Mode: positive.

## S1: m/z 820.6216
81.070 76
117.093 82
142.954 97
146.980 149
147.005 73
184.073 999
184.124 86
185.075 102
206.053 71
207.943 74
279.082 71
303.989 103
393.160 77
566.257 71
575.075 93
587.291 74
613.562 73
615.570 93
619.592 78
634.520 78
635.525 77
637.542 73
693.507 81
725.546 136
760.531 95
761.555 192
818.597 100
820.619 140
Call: Tentative composition C48H87NO7P+. RT = 590 s

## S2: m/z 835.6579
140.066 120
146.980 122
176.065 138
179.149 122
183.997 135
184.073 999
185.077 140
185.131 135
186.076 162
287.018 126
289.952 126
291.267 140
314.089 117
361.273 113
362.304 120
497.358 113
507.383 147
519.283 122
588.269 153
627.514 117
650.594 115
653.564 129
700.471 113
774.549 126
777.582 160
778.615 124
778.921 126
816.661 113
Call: Formula: undetermined. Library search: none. RT = 504 s

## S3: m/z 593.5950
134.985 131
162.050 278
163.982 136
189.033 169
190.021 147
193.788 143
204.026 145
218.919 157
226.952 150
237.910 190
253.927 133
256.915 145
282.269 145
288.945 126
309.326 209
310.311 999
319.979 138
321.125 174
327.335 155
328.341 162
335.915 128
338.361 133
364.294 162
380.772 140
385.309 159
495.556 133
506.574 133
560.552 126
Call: Tentative composition C38H77N2O2+. Much of the strong signal is not assigned to this ion. RT = 732 s

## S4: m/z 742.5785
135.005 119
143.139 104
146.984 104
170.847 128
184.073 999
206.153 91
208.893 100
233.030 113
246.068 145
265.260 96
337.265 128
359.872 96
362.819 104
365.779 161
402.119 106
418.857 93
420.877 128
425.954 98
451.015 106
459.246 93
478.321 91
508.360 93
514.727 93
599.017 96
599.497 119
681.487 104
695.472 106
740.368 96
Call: A weak lead: PC O-34:3, C42H80NO7P, [M+H]+. This scan alone may not settle the call. RT = 442 s

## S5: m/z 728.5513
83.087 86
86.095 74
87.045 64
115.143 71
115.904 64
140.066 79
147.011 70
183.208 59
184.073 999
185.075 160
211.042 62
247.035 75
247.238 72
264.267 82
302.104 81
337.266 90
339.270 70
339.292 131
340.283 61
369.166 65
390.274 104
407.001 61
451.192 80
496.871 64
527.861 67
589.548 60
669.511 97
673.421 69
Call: Small ions: 87.045 C4H7O2+, 86.095 C5H12N+. Formula: undetermined. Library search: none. RT = 444 s

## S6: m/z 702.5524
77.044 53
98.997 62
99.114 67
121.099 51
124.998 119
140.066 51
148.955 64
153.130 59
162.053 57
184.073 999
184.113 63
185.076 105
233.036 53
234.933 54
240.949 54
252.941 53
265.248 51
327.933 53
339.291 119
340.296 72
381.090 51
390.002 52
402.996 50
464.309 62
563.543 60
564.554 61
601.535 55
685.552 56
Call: A weak lead: SM 33:3;O2, C38H73N2O6P, [M+NH4]+. RT = 497 s

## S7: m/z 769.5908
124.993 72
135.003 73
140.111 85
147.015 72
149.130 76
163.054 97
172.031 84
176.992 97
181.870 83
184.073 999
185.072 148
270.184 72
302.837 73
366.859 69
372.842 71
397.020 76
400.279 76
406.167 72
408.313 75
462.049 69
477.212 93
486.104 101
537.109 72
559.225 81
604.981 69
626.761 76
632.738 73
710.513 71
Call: Tentative composition C44H83NO7P+. What was isolated is the M+1 isotope of that ion. RT = 423 s

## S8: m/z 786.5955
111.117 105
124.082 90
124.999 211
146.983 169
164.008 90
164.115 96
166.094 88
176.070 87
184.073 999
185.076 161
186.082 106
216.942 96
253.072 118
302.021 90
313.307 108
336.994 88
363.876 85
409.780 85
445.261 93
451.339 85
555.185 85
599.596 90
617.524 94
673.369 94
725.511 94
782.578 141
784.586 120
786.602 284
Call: Tentative composition C44H85NO8P+. RT = 680 s

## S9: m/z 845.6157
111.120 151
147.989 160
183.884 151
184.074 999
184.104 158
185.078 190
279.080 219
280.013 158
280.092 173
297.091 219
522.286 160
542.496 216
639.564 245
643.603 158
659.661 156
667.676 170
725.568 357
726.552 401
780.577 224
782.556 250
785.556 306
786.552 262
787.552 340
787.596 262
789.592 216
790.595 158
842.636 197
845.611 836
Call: Formula: undetermined. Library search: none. RT = 576 s

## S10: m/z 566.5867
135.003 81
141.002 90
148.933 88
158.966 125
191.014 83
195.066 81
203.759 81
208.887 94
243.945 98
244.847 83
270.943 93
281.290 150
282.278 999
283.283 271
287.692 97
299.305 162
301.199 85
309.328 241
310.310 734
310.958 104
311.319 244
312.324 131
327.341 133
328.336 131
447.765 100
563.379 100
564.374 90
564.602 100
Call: Tentative composition C37H76NO2+. RT = 704 s

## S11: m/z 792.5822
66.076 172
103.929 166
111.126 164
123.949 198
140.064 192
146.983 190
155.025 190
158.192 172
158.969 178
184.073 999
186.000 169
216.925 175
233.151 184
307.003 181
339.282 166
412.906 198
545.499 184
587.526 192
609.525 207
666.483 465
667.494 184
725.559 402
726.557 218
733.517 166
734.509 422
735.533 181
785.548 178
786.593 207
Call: Tentative composition C44H84NNaO7P+. Another ion of the same compound would help confirm this. RT = 632 s

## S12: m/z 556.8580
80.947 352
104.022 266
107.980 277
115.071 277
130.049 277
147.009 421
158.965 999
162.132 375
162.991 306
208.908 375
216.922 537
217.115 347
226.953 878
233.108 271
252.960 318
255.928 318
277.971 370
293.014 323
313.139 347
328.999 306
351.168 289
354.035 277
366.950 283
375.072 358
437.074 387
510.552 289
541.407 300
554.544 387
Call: Ranked ion formulas (unconfirmed): C10H13BrCl2KN2O13+, score 0.59. The first would be C10H13BrCl2N2O13 as [M+K]+. Assuming C10H13BrCl2KN2O13+: peaks explained: 293.014 C9H9O11+, 226.953 C7H6Cl2KN2+, 216.922 C6H4Cl2KO2+, 147.009 C3H9ClKN2+. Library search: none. RT = 722 s

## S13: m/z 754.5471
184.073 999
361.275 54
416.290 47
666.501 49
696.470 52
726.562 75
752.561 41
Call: A weak lead: SM 36:6;O3, C41H73N2O7P, [M+NH4]+. RT = 566 s

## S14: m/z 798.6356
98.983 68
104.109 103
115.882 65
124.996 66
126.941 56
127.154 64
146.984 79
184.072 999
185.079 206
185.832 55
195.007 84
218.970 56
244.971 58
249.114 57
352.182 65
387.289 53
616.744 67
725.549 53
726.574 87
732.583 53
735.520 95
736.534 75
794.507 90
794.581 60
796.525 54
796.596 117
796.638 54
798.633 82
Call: C46H89NO7P+; most likely C46H88NO7P as [M+H]+. No structure assigned. Class: Glycerophospholipids. RT = 608 s

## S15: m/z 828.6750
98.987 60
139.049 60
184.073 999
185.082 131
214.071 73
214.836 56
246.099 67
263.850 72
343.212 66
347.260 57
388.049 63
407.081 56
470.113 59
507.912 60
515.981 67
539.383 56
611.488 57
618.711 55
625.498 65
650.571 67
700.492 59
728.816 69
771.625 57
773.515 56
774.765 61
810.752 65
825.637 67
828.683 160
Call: A weak lead: PC O-40:3, C48H92NO7P, [M+H]+. What was isolated is the M+2 isotope of that ion. RT = 465 s

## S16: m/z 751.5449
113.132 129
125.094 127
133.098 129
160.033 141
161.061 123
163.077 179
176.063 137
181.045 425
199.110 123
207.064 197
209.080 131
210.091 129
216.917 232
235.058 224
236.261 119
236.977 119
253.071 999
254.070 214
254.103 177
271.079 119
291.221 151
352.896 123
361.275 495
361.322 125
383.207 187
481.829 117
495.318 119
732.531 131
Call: Small ions: 113.132 C8H17+. Formula: undetermined. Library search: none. RT = 662 s

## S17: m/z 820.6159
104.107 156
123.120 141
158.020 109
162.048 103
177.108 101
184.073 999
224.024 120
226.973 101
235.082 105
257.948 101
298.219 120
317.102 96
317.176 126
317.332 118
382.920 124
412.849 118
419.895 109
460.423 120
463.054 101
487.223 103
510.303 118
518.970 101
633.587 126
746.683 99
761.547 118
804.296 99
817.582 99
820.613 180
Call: Tentative composition C46H88NNaO7P+. Another ion of the same compound would help confirm this. RT = 444 s

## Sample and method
Mass spectrometer: maXis
Method: C18 reversed-phase, positive ESI, maXis qTOF
Run type: blank
Dataset: Cross Sectional CF Sputum Samples
